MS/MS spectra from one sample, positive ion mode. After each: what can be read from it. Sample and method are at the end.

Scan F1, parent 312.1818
130.0652 / 2,
133.0508 / 2,
150.0773 / 47 <C6H8N5+>,
158.0603 / 2,
164.1064 / 1,
167.0814 / 15,
218.1405 / 1,
244.1190 / 94 <C12H14N5O+ (C5H8 lost)>,
256.1206 / 2,
312.1814 / 100 <precursor>
Best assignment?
Tentative composition C17H22N5O+. Eluted at 3.4 min.

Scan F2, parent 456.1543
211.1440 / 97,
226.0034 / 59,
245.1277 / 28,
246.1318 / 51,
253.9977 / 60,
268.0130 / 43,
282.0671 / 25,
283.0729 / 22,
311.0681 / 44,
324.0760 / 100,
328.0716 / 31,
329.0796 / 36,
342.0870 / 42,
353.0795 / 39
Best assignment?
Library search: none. No formula scored well. Eluted at 3.5 min.

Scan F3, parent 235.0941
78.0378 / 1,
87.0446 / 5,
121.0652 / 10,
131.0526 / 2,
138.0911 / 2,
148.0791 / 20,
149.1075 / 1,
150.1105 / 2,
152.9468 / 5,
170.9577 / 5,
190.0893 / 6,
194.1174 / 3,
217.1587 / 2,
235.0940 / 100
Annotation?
The ion is C11H16NaO4+. This ion alone may not settle the call. Eluted at 3.6 min.

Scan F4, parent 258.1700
109.0288 / 17 <C6H5O2+>,
111.0445 / 29 <C6H7O2+>,
112.0477 / 10,
113.0486 / 11,
115.9596 / 19,
130.0651 / 12 <C9H8N+>,
133.9700 / 24,
137.0597 / 82 <C8H9O2+>,
158.0600 / 32,
177.0912 / 24 <C11H13O2+ (C2H11NO2 lost)>,
195.1015 / 100 <C11H15O3+ (C2H9NO lost)>,
223.0969 / 10,
226.1055 / 48,
258.1705 / 51 <precursor>
Best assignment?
Tentative composition C13H24NO4+. Eluted at 3.6 min.

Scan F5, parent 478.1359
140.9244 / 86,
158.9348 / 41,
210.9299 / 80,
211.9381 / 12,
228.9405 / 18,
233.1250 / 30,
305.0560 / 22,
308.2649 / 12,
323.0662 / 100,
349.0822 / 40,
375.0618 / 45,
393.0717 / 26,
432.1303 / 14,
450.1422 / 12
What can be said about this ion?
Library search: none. No formula scored well. Mass differences fit CO to 450.1422, CH2O2 to 432.1303. Eluted at 3.5 min.

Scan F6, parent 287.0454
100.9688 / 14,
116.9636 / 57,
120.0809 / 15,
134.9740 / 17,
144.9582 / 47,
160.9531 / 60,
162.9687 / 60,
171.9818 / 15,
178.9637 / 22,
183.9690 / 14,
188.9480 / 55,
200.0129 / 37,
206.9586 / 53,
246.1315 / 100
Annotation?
Reads as inorganic or metal-containing ion. Eluted at 3.6 min.

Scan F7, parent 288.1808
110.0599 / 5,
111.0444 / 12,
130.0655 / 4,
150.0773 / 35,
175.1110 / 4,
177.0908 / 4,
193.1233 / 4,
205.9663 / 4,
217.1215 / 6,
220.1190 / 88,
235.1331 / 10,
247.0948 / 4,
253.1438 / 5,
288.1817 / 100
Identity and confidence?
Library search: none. No formula scored well. Mass differences fit C5H8 to 220.1190. Small ions: 150.0773 C6H8N5+, 111.0444 C6H7O2+. Eluted at 3.4 min.

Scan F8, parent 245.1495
83.0609 / 2,
84.0449 / 33 <C4H6NO+>,
86.0970 / 1,
120.0809 / 2,
126.0551 / 3,
129.0659 / 2,
130.0499 / 28 <C5H8NO3+>,
143.0814 / 3,
154.0496 / 2,
171.0764 / 4,
185.1284 / 4 <C9H17N2O2+ (C2H4O2 lost)>,
186.1124 / 100 <C9H16NO3+ (C2H5NO lost)>,
228.1230 / 8 <C11H18NO4+ (NH3 lost)>,
245.1498 / 1 <precursor>
What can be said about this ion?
[M+H]+ of C11H20N2O4, probably butyl (2S)-2-acetamido-5-amino-5-oxopentanoate, CCCCOC(=O)C(CCC(N)=O)NC(C)=O. Eluted at 3.4 min.
Ranked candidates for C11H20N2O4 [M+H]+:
butyl (2S)-2-acetamido-5-amino-5-oxopentanoate, CCCCOC(=O)C(CCC(N)=O)NC(C)=O 0.80
other 0.20

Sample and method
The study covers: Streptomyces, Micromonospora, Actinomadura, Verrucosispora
Mass spectrometer: Q Exactive
Method: Q Exactive, C18, positive mode
Extract: ethyl acetate
Material: bacterial culture crude extract
Strain: PTE-049
Time: 7 days
Medium: medium A1
Dataset: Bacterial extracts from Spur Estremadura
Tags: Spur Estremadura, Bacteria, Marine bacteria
